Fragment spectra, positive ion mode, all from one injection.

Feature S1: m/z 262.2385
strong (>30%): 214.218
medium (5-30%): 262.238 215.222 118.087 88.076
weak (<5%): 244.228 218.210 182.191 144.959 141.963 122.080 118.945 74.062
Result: Unassigned. RT = 4.7 min

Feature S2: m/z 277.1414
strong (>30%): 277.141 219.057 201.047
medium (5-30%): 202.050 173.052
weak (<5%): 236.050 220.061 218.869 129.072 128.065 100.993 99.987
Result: Composition C14H22NaO4+; not identified further. Another ion of the same compound would help confirm this. Some main peaks are unassigned, so the spectrum may be mixed. RT = 5.1 min

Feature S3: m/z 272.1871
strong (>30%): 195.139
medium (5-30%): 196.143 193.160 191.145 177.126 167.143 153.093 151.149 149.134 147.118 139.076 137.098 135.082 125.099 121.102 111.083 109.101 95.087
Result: No annotation. RT = 5.1 min

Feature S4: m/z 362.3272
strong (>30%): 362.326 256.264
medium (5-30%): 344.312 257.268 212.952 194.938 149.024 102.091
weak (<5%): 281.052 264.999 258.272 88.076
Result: Tentative formulas, best first: C20H44NO4+ 0.48. RT = 5.3 min

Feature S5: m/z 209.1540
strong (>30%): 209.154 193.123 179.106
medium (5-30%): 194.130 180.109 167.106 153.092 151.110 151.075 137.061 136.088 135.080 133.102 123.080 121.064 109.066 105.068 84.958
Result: Best ion formula, uncertain: C13H21O2+. The call may need more than this one scan. RT = 5.4 min

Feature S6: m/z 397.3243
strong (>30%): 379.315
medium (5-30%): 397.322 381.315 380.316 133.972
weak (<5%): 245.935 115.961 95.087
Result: Tentative formulas, best first: C23H45N2OS+ 0.14. RT = 5.5 min

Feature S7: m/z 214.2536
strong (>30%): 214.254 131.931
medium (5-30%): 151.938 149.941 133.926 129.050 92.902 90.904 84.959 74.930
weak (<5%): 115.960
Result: Likely inorganic or metal-containing ion. RT = 5.6 min

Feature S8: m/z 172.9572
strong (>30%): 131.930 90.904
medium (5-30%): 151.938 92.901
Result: Likely inorganic or metal-containing ion. RT = 5.8 min

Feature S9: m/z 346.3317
strong (>30%): 346.331 [C20H44NO3+ precursor] 284.296 [C18H38NO+ (C2H6O2 lost)]
medium (5-30%): 328.322 [C20H42NO2+ (H2O lost)] 285.300 150.113 [C6H16NO3+ (C14H28 lost)] 88.075 [C4H10NO+]
weak (<5%): 286.298 240.265 102.091
Result: Tentatively 2-[2-(2-hydroxyethoxy)ethyl-tetradecylamino]ethanol, CCCCCCCCCCCCCCN(CCO)CCOCCO or a related isomer (C20H43NO3, [M+H]+). RT = 5.9 min.
Chance of each structure for C20H43NO3 [M+H]+: 2-[2-(2-hydroxyethoxy)ethyl-tetradecylamino]ethanol, CCCCCCCCCCCCCCN(CCO)CCOCCO, p=0.64 | none of these, p=0.36

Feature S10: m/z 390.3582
strong (>30%): 390.356 [C22H48NO4+ precursor] 284.296 [C18H38NO+ (C4H10O3 lost)]
medium (5-30%): 372.342 286.304 285.300 102.091 [C5H12NO+] 88.076 [C4H10NO+]
weak (<5%): 199.030
Result: Ion C22H48NO4+, likely [M+H]+ of C22H47NO4; structure open. RT = 6.0 min.
Chance of each structure for C22H47NO4 [M+H]+: CCCCCCCCCCCCCCN(CCO)CCOCCOCCO (in silico), p=0.13 | none of these, p=0.87

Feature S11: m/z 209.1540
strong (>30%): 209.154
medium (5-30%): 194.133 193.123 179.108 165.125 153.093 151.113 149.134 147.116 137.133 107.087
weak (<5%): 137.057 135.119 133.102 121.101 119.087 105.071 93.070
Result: Best ion formula, uncertain: C13H21O2+. RT = 6.5 min

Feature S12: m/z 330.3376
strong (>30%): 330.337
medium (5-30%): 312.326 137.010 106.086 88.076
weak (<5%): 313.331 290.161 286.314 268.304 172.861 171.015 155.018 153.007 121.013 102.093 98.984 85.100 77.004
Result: Composition C20H44NO2+; not identified further. RT = 6.6 min

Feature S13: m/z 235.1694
strong (>30%): 235.170 [C15H23O2+ precursor] 179.107 [C11H15O2+ (C4H8 lost)]
medium (5-30%): 180.111 168.951 168.919 163.076 [C10H11O2+ (C5H12 lost)] 116.968
weak (<5%): 95.086 [C7H11+ (C8H12O2 lost)]
Result: Likely 3,5-Ditert-butyl-4-hydroxybenzaldehyde, CC(C)(C)c1cc(C=O)cc(C(C)(C)C)c1O (C15H22O2, [M+H]+). RT = 6.6 min.
Chance of each structure for C15H22O2 [M+H]+: 3,5-Ditert-butyl-4-hydroxybenzaldehyde, CC(C)(C)c1cc(C=O)cc(C(C)(C)C)c1O, p=0.88 | 3,5-Di-tert-butylsalicylaldehyde, CC(C)(C)c1cc(C=O)c(O)c(C(C)(C)C)c1, p=0.05 | none of these, p=0.07

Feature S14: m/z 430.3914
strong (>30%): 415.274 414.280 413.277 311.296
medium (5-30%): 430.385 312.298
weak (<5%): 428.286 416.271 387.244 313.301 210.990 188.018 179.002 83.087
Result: Best ion formula, uncertain: C25H52NO4+. Some main peaks are unassigned, so the spectrum may be mixed. RT = 7.5 min

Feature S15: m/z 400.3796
strong (>30%): 311.295 [C20H39O2+ (C4H11NO lost)]
medium (5-30%): 400.375 [C24H50NO3+ precursor] 312.294
weak (<5%): 313.300 283.273 260.954 255.118 226.948 121.063 115.959 71.085
Result: Tentatively 2-hydroxyethyl-dimethyl-(2-octadecanoyloxyethyl)azanium, CCCCCCCCCCCCCCCCCC(=O)OCC[N+](C)(C)CCO or a related isomer (C24H50NO3, [M]+). RT = 7.7 min.
Chance of each structure for C24H50NO3 [M]+: 2-hydroxyethyl-dimethyl-(2-octadecanoyloxyethyl)azanium, CCCCCCCCCCCCCCCCCC(=O)OCC[N+](C)(C)CCO, p=0.42 | none of these, p=0.58

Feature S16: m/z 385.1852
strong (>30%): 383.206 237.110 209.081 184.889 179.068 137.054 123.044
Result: [M+H]+ of C19H28O8; best candidate, uncertain: Artesunate, CC1CCC2C(C)C(OC(=O)CCC(=O)O)OC3OC4(C)CCC1C32OO4. RT = 9.0 min

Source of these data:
MS platform: maXis
Study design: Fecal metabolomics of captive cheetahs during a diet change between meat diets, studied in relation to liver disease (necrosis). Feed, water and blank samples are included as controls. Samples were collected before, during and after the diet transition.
Method: C18 positive ESI maXis
Run type: blank
Data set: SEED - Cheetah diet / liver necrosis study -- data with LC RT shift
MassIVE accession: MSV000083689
